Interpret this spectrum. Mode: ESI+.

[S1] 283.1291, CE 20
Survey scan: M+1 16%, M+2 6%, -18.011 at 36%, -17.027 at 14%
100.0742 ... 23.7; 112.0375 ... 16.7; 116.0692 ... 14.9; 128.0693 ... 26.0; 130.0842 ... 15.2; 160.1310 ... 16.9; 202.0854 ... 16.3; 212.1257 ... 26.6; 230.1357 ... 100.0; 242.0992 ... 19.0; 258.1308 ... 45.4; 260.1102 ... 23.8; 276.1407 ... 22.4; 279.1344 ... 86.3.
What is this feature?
Tentative composition C10H23N2O5S+. This scan alone may not settle the call. Some main peaks are unassigned, so the spectrum may be mixed. Elutes at 7.1 min.

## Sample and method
Organism: Homo sapiens
Instrument: Agilent 6550 QTOF
Method: HILIC positive mode
Material: follicular fluid
This injection: sample source: Follicular fluid; fertility status: Control
Project: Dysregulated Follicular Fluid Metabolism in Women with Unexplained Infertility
